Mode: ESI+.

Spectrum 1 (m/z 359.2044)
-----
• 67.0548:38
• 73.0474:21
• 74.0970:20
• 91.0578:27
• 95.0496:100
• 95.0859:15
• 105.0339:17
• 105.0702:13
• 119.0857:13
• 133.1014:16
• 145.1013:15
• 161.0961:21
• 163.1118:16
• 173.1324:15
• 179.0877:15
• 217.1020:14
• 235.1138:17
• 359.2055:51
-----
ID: By mass alone: 173.1324 C13H17+, 163.1118 C11H15O+, 145.1013 C11H13+, 133.1014 C10H13+, 119.0857 C9H11+, 105.0702 C8H9+, 95.0859 C7H11+, 95.0496 C6H7O+, 74.0970 C4H12N+, 67.0548 C5H7+. Observed at 564 s.

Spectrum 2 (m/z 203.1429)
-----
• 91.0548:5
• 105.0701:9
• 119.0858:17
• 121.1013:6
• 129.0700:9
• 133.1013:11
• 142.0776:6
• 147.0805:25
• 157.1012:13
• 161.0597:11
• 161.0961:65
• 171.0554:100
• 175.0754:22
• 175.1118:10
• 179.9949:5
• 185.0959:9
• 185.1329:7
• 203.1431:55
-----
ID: Composition C14H19O+; not identified further. Observed at 564 s.
Peak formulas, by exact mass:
  91.0548 = C7H7+
  105.0701 = C8H9+ (loss of C6H10O)
  119.0858 = C9H11+ (loss of C5H8O)
  121.1013 = C9H13+ (loss of C5H6O)
  129.0700 = C10H9+ (loss of C4H10O)
  133.1013 = C10H13+ (loss of C4H6O)
  147.0805 = C10H11O+ (loss of C4H8)
  157.1012 = C12H13+ (loss of C2H6O)
  161.0961 = C11H13O+ (loss of C3H6)
  175.1118 = C12H15O+ (loss of C2H4)
  185.1329 = C14H17+ (loss of H2O)
  203.1431 = C14H19O+ precursor

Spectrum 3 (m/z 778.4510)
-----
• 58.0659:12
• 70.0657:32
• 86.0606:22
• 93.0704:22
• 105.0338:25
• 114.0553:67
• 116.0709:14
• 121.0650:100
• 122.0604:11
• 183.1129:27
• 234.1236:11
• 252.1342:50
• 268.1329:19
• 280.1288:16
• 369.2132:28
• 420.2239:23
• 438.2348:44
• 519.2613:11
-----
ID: By mass alone: 122.0604 C7H8NO+, 121.0650 C8H9O+, 116.0709 C5H10NO2+, 114.0553 C5H8NO2+, 93.0704 C7H9+, 86.0606 C4H8NO+, 70.0657 C4H8N+. Observed at 566 s.

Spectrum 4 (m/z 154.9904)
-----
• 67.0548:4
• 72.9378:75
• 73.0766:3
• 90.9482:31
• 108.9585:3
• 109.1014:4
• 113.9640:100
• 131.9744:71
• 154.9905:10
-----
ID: Likely inorganic or metal-containing ion. Observed at 567 s.

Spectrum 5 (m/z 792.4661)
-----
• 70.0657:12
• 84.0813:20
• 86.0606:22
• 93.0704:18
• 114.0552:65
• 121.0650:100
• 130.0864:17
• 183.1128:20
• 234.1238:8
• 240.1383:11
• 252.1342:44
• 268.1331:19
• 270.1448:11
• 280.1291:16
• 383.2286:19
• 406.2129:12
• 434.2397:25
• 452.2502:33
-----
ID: By mass alone: 130.0864 C6H12NO2+, 121.0650 C8H9O+, 114.0552 C5H8NO2+, 93.0704 C7H9+, 86.0606 C4H8NO+, 84.0813 C5H10N+, 70.0657 C4H8N+. Observed at 568 s.

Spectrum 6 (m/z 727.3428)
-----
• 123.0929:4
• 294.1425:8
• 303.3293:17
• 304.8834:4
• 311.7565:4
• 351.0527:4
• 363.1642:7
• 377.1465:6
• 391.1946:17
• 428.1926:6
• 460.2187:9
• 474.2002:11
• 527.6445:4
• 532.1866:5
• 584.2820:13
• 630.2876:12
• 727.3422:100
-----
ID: Composition C37H48N6NaO8+; not identified further. Class: Peptidomimetics. Observed at 568 s.
Peak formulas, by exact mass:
  294.1425 = C12H21N3NaO4+
  363.1642 = C15H24N4NaO5+
  584.2820 = C28H41N4NaO8+•
  727.3422 = C37H48N6NaO8+ precursor

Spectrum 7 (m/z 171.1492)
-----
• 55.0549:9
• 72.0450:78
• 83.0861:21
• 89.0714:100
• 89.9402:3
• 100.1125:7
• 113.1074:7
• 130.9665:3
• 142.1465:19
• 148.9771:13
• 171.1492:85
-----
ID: Likely formula C9H18N2O ([M+H]+, ion C9H19N2O+). Observed at 568 s.
Possible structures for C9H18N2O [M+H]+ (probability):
  3-Cyclohexyl-1,1-dimethylurea, CN(C)C(=O)NC1CCCCC1: 15%
  other: 85%
Peak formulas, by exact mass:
  55.0549 = C4H7+
  72.0450 = C3H6NO+ (loss of C6H13N)
  83.0861 = C6H11+ (loss of C3H8N2O)
  89.0714 = C3H9N2O+ (loss of C6H10)
  100.1125 = C6H14N+ (loss of C3H5NO)
  113.1074 = C6H13N2+ (loss of C3H6O)
  171.1492 = C9H19N2O+ precursor

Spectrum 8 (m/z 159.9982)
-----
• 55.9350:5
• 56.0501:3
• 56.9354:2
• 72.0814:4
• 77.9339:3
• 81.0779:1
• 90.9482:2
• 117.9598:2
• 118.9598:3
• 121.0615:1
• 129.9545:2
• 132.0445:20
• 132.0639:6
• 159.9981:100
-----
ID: Unassigned. Observed at 568 s.

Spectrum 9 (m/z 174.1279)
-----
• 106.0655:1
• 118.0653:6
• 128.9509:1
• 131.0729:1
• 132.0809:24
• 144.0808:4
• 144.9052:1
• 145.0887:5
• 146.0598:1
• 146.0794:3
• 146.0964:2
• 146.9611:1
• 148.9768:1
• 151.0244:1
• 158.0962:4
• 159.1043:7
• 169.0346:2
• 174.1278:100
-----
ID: Likely 2,2,4-Trimethyl-1,2-dihydroquinoline, CC1=CC(C)(C)Nc2ccccc21 (C12H15N, [M+H]+). Observed at 568 s.
Possible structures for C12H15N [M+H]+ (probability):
  2,2,4-Trimethyl-1,2-dihydroquinoline, CC1=CC(C)(C)Nc2ccccc21: 88%
  other: 12%
Peak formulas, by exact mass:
  106.0655 = C7H8N+ (loss of C5H8)
  118.0653 = C8H8N+ (loss of C4H8)
  132.0809 = C9H10N+ (loss of C3H6)
  144.0808 = C10H10N+ (loss of C2H6)
  145.0887 = C10H11N+•
  146.0964 = C10H12N+ (loss of C2H4)
  158.0962 = C11H12N+ (loss of CH4)
  159.1043 = C11H13N+•
  174.1278 = C12H16N+ precursor

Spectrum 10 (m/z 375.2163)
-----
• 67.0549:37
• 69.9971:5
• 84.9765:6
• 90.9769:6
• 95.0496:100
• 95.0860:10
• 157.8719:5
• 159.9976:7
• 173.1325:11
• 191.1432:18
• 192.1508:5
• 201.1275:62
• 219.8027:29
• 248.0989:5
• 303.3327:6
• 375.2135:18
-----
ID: Tentatively Forskolin, C=CC1(C)CC(=O)C2(O)C(C)(O1)C(OC(C)=O)C(O)C1C(C)(C)CCC(O)C12C or a related isomer (C22H34O7, [M+H-2H2O]+). Observed at 569 s.
Possible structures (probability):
  Forskolin, C=CC1(C)CC(=O)C2(O)C(C)(O1)C(OC(C)=O)C(O)C1C(C)(C)CCC(O)C12C as [M+H-2H2O]+: 30%
  Isoforskolin, C=CC1(C)CC(=O)C2(O)C(C)(O1)C(O)C(OC(C)=O)C1C(C)(C)CCC(O)C12C as [M+H-2H2O]+: 12%
  C=CC1(C)CC(=O)C2(O)C(C)(O1)C(OC(C)=O)C=C1C(C)(C)CCC(O)C12C as [M+H-H2O]+: 9%
  other: 49%
Peak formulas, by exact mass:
  67.0549 = C5H7+
  95.0496 = C6H7O+
  95.0860 = C7H11+
  173.1325 = C13H17+
  191.1432 = C13H19O+
  201.1275 = C14H17O+
  375.2135 = C22H31O5+ precursor

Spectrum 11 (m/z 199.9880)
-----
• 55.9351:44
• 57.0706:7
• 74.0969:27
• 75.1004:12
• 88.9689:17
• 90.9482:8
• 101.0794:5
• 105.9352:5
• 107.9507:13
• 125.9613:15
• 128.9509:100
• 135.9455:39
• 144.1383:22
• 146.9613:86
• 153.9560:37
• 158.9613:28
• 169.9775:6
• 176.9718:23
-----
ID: Likely inorganic or metal-containing ion. Observed at 570 s.

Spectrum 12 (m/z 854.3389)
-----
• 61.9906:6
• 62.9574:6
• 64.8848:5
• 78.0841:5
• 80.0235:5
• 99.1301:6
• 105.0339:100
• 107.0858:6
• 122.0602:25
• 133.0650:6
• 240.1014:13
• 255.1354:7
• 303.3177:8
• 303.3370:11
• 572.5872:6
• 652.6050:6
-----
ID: By mass alone: 122.0602 C7H8NO+, 107.0858 C8H11+. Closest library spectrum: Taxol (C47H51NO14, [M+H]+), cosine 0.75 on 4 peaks; too weak to name it. Observed at 570 s.

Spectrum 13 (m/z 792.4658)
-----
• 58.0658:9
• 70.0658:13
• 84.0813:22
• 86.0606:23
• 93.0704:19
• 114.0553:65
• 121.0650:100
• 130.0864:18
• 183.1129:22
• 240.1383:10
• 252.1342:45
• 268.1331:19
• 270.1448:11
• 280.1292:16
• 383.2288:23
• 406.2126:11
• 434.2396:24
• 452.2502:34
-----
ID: By mass alone: 130.0864 C6H12NO2+, 121.0650 C8H9O+, 114.0553 C5H8NO2+, 93.0704 C7H9+, 86.0606 C4H8NO+, 84.0813 C5H10N+, 70.0658 C4H8N+. Observed at 573 s.

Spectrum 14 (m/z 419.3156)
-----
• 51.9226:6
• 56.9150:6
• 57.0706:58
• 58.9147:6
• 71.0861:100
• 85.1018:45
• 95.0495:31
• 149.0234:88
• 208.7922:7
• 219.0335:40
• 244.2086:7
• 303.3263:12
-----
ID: Likely formula C26H42O4 ([M+H]+, ion C26H43O4+). Observed at 573 s.
Possible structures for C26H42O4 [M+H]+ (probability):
  Diisononyl phthalate, CC(C)CCCCCCOC(=O)c1ccccc1C(=O)OCCCCCCC(C)C: 30%
  Bis(3,5,5-trimethylhexyl) phthalate, CC(CCOC(=O)c1ccccc1C(=O)OCCC(C)CC(C)(C)C)CC(C)(C)C: 5%
  bis(2,4-dimethylheptyl) benzene-1,2-dicarboxylate, CCCC(C)CC(C)COC(=O)c1ccccc1C(=O)OCC(C)CC(C)CCC: 3%
  other: 62%
Peak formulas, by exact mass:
  57.0706 = C4H9+
  71.0861 = C5H11+
  85.1018 = C6H13+
  95.0495 = C6H7O+
  149.0234 = C8H5O3+

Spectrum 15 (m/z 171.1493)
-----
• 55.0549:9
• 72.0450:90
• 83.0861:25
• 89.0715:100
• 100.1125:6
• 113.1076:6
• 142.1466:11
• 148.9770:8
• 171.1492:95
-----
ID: Likely formula C9H18N2O ([M+H]+, ion C9H19N2O+). Observed at 576 s.
Possible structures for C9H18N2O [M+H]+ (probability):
  3-Cyclohexyl-1,1-dimethylurea, CN(C)C(=O)NC1CCCCC1: 15%
  other: 85%
Peak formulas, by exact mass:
  55.0549 = C4H7+
  72.0450 = C3H6NO+ (loss of C6H13N)
  83.0861 = C6H11+ (loss of C3H8N2O)
  89.0715 = C3H9N2O+ (loss of C6H10)
  100.1125 = C6H14N+ (loss of C3H5NO)
  113.1076 = C6H13N2+ (loss of C3H6O)
  171.1492 = C9H19N2O+ precursor

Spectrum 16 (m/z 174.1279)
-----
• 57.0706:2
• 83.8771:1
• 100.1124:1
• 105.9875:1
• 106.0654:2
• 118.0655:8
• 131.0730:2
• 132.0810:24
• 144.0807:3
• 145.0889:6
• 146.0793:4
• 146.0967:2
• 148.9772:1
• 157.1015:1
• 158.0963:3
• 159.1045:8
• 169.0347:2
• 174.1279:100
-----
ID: [M+H]+ of C12H15N; probably 2,2,4-Trimethyl-1,2-dihydroquinoline, CC1=CC(C)(C)Nc2ccccc21 or a near isomer. Observed at 576 s.
Possible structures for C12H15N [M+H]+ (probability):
  2,2,4-Trimethyl-1,2-dihydroquinoline, CC1=CC(C)(C)Nc2ccccc21: 47%
  other: 53%
Peak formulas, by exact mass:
  57.0706 = C4H9+
  106.0654 = C7H8N+ (loss of C5H8)
  118.0655 = C8H8N+ (loss of C4H8)
  132.0810 = C9H10N+ (loss of C3H6)
  144.0807 = C10H10N+ (loss of C2H6)
  145.0889 = C10H11N+•
  146.0967 = C10H12N+ (loss of C2H4)
  157.1015 = C12H13+ (loss of NH3)
  158.0963 = C11H12N+ (loss of CH4)
  159.1045 = C11H13N+•
  174.1279 = C12H16N+ precursor

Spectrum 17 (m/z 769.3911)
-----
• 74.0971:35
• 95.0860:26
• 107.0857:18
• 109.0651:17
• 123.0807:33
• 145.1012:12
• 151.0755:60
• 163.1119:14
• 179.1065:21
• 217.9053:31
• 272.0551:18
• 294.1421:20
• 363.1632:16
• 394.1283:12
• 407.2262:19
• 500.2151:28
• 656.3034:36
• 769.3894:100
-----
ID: Tentatively CCCNCc1c2c(O)c3c(O)c(C)c4c(c3c1O)C(=O)C(C)(OC=CC(OC)C(C)C(OC(C)=O)C(C)C(O)C(C)C(O)C(C)C=CC=C(C)C(=O)N2)O4 or a related isomer (C41H56N2O12, [M+H]+). This scan alone may not settle the call. Observed at 578 s.
Possible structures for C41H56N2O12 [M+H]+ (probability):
  CCN(CC)C(=O)COc1cc2c(O)c3c(O)c(C)c4c(c13)C(=O)C(C)(OC=CC(OC)C(C)C(O)C(C)C(O)C(C)C(O)C(C)C=CC=C(C)C(=O)N2)O4: 21%
  CCCNCc1c2c(O)c3c(O)c(C)c4c(c3c1O)C(=O)C(C)(OC=CC(OC)C(C)C(OC(C)=O)C(C)C(O)C(C)C(O)C(C)C=CC=C(C)C(=O)N2)O4: 5%
  other: 74%
Peak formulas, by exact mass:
  74.0971 = C4H12N+
  95.0860 = C7H11+
  107.0857 = C8H11+
  109.0651 = C7H9O+
  123.0807 = C8H11O+
  145.1012 = C11H13+
  151.0755 = C9H11O2+
  163.1119 = C11H15O+
  179.1065 = C11H15O2+
  272.0551 = C14H10NO5+
  363.1632 = C26H21NO+•
  394.1283 = C22H20NO6+
  407.2262 = C29H29NO+•
  500.2151 = C23H34NO11+
  769.3894 = C41H57N2O12+ precursor

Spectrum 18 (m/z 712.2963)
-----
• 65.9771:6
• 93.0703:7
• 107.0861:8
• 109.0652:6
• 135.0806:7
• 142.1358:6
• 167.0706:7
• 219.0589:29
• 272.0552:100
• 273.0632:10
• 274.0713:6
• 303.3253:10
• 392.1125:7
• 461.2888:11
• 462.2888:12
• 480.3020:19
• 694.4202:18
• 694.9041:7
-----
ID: Best ion formula, uncertain: C37H46NO13+. Observed at 578 s.
Possible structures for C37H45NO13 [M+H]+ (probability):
  Rifamycin R, COC1C=COC2(C)Oc3c(C)c(O)c4c(c3C2=O)C(=O)C=C(NC(=O)C(CO)=CC=CC(C)C(O)C(C)C(O)C(C)C(OC(C)=O)C1C)C4=O: 4%
  20-hydroxyrifamycin S, COC1C=COC2(C)Oc3c(C)c(O)c4c(c3C2=O)C(=O)C=C(NC(=O)C(C)=CC=CC(C)(O)C(O)C(C)C(O)C(C)C(OC(C)=O)C1C)C4=O: 3%
  COC1C=COC2(C)Oc3c(C)c(O)c4c(c3C2=O)C(=O)C=C(NC(=O)C(C)CC(=O)C2CC2C(O)C(C)C(O)C(C)C(OC(C)=O)C1C)C4=O: 3%
  other: 90%
Peak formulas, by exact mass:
  93.0703 = C7H9+
  107.0861 = C8H11+
  109.0652 = C7H9O+
  135.0806 = C9H11O+
  167.0706 = C9H11O3+
  272.0552 = C14H10NO5+
  273.0632 = C14H11NO5+•
  274.0713 = C14H12NO5+
  392.1125 = C22H18NO6+
  461.2888 = C27H41O6+
  480.3020 = C34H40O2+•

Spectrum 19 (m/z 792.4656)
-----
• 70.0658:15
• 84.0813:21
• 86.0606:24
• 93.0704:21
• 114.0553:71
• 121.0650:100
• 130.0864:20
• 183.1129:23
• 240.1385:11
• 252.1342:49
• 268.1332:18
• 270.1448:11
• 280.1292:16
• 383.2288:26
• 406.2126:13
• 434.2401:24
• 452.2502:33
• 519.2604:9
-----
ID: By mass alone: 130.0864 C6H12NO2+, 121.0650 C8H9O+, 114.0553 C5H8NO2+, 93.0704 C7H9+, 86.0606 C4H8NO+, 84.0813 C5H10N+, 70.0658 C4H8N+. Observed at 579 s.

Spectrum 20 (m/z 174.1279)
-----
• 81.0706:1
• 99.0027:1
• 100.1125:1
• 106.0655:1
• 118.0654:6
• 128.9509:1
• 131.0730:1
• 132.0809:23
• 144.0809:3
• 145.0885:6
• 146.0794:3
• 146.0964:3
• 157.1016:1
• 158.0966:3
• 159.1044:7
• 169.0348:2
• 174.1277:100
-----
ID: [M+H]+ of C12H15N; probably 2,2,4-Trimethyl-1,2-dihydroquinoline, CC1=CC(C)(C)Nc2ccccc21 or a near isomer. Class: Quinolines and derivatives. Observed at 582 s.
Possible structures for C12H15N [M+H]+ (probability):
  2,2,4-Trimethyl-1,2-dihydroquinoline, CC1=CC(C)(C)Nc2ccccc21: 47%
  other: 53%
Peak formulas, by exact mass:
  81.0706 = C6H9+ (loss of C6H7N)
  106.0655 = C7H8N+ (loss of C5H8)
  118.0654 = C8H8N+ (loss of C4H8)
  132.0809 = C9H10N+ (loss of C3H6)
  144.0809 = C10H10N+ (loss of C2H6)
  145.0885 = C10H11N+•
  146.0964 = C10H12N+ (loss of C2H4)
  157.1016 = C12H13+ (loss of NH3)
  158.0966 = C11H12N+ (loss of CH4)
  159.1044 = C11H13N+•
  174.1277 = C12H16N+ precursor

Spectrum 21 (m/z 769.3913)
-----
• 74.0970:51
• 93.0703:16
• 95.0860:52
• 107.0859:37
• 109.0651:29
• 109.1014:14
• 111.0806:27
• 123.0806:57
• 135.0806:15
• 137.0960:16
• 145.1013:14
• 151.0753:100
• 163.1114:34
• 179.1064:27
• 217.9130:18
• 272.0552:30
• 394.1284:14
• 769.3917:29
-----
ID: Tentatively CCCNCc1c2c(O)c3c(O)c(C)c4c(c3c1O)C(=O)C(C)(OC=CC(OC)C(C)C(OC(C)=O)C(C)C(O)C(C)C(O)C(C)C=CC=C(C)C(=O)N2)O4 or a related isomer (C41H56N2O12, [M+H]+). Observed at 583 s.
Possible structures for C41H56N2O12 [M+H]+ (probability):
  CCN(CC)C(=O)COc1cc2c(O)c3c(O)c(C)c4c(c13)C(=O)C(C)(OC=CC(OC)C(C)C(O)C(C)C(O)C(C)C(O)C(C)C=CC=C(C)C(=O)N2)O4: 29%
  CCCNCc1c2c(O)c3c(O)c(C)c4c(c3c1O)C(=O)C(C)(OC=CC(OC)C(C)C(OC(C)=O)C(C)C(O)C(C)C(O)C(C)C=CC=C(C)C(=O)N2)O4: 7%
  other: 64%
Peak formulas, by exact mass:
  74.0970 = C4H12N+
  93.0703 = C7H9+
  95.0860 = C7H11+
  107.0859 = C8H11+
  109.0651 = C7H9O+
  109.1014 = C8H13+
  111.0806 = C7H11O+
  123.0806 = C8H11O+
  135.0806 = C9H11O+
  137.0960 = C9H13O+
  145.1013 = C11H13+
  151.0753 = C9H11O2+
  163.1114 = C11H15O+
  179.1064 = C11H15O2+
  272.0552 = C14H10NO5+
  394.1284 = C22H20NO6+
  769.3917 = C41H57N2O12+ precursor

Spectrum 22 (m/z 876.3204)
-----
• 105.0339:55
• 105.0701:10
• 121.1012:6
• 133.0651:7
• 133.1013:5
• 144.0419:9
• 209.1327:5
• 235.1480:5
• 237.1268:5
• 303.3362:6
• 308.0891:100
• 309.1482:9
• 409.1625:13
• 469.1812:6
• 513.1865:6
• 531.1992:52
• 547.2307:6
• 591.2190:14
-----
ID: [M+Na]+ of C47H51NO14; best candidate, uncertain: Paclitaxel, CC(=O)OC1C(=O)C2(C)C(O)CC3OCC3(OC(C)=O)C2C(OC(=O)c2ccccc2)C2(O)CC(OC(=O)C(O)C(NC(=O)c3ccccc3)c3ccccc3)C(C)=C1C2(C)C. Observed at 584 s.
Possible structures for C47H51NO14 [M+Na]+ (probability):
  Paclitaxel, CC(=O)OC1C(=O)C2(C)C(O)CC3OCC3(OC(C)=O)C2C(OC(=O)c2ccccc2)C2(O)CC(OC(=O)C(O)C(NC(=O)c3ccccc3)c3ccccc3)C(C)=C1C2(C)C: 54%
  CC(=O)OC1C(=O)C2(C)C(O)CC3OCC3(OC(=O)c3ccccc3)C2C(OC(C)=O)C2(O)CC(OC(=O)C(O)C(NC(=O)c3ccccc3)c3ccccc3)C(C)=C1C2(C)C: 5%
  CC(=O)OC1C(=O)C2(C)C(O)CC(OC(C)=O)C3(CO3)C2C(OC(=O)c2ccccc2)C2(O)CC(OC(=O)C(O)C(NC(=O)c3ccccc3)c3ccccc3)C(C)=C1C2(C)C: 4%
  other: 37%
Peak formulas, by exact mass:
  105.0339 = C7H5O+
  105.0701 = C8H9+
  121.1012 = C9H13+
  133.0651 = C9H9O+
  133.1013 = C10H13+
  144.0419 = C7H7NNaO+
  209.1327 = C16H17+
  235.1480 = C18H19+
  237.1268 = C17H17O+
  308.0891 = C16H15NNaO4+
  309.1482 = C20H21O3+
  409.1625 = C22H26NaO6+
  469.1812 = C33H25O3+
  531.1992 = C29H32NaO8+
  547.2307 = C30H36NaO8+
  591.2190 = C31H36NaO10+

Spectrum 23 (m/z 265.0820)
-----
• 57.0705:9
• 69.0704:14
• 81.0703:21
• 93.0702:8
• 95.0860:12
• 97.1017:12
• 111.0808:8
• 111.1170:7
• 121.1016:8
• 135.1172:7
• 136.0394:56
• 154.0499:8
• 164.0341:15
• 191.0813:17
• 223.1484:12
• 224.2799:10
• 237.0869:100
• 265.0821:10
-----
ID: Best ion formula, uncertain: C12H13N2O5+. Observed at 587 s.
Possible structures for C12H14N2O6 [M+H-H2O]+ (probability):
  N-(3-formamido-2-hydroxybenzoyl)-l-threonine, CC(O)C(NC(=O)c1cccc(NC=O)c1O)C(=O)O: 30%
  other: 70%
Peak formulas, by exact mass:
  57.0705 = C4H9+
  69.0704 = C5H9+
  81.0703 = C6H9+
  93.0702 = C7H9+
  121.1016 = C9H13+
  136.0394 = C7H6NO2+
  154.0499 = C7H8NO3+
  164.0341 = C8H6NO3+
  191.0813 = C10H11N2O2+ (loss of C2H2O3)
  237.0869 = C11H13N2O4+ (loss of CO)
  265.0821 = C12H13N2O5+ precursor

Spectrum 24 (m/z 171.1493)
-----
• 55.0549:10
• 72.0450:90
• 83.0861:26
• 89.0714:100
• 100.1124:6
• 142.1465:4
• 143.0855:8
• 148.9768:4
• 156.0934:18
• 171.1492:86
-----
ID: Likely formula C9H18N2O ([M+H]+, ion C9H19N2O+). Observed at 587 s.
Possible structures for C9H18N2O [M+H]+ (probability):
  3-Cyclohexyl-1,1-dimethylurea, CN(C)C(=O)NC1CCCCC1: 15%
  other: 85%
Peak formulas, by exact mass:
  55.0549 = C4H7+
  72.0450 = C3H6NO+ (loss of C6H13N)
  83.0861 = C6H11+ (loss of C3H8N2O)
  89.0714 = C3H9N2O+ (loss of C6H10)
  100.1124 = C6H14N+ (loss of C3H5NO)
  171.1492 = C9H19N2O+ precursor

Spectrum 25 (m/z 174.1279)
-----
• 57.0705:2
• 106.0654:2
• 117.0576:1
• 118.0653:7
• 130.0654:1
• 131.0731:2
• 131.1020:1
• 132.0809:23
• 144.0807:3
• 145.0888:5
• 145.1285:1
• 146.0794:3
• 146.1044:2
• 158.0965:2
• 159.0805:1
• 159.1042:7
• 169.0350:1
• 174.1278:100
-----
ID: [M+H]+ of C12H15N; probably 2,2,4-Trimethyl-1,2-dihydroquinoline, CC1=CC(C)(C)Nc2ccccc21 or a near isomer. Observed at 587 s.
Possible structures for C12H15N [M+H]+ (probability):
  2,2,4-Trimethyl-1,2-dihydroquinoline, CC1=CC(C)(C)Nc2ccccc21: 47%
  other: 53%
Peak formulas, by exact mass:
  57.0705 = C4H9+
  106.0654 = C7H8N+ (loss of C5H8)
  118.0653 = C8H8N+ (loss of C4H8)
  130.0654 = C9H8N+ (loss of C3H8)
  132.0809 = C9H10N+ (loss of C3H6)
  144.0807 = C10H10N+ (loss of C2H6)
  145.0888 = C10H11N+•
  158.0965 = C11H12N+ (loss of CH4)
  159.1042 = C11H13N+•
  174.1278 = C12H16N+ precursor

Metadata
Mass spectrometer: Q Exactive HF
Preparation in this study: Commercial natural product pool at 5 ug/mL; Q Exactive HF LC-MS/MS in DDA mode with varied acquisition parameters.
Material: commercial natural products pool
Method: DDA, MS2 resolution 30K
Dose: 5 ug/mL
Data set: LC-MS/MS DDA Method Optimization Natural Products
Keywords: Natural compounds, Parameters, DDA
Repository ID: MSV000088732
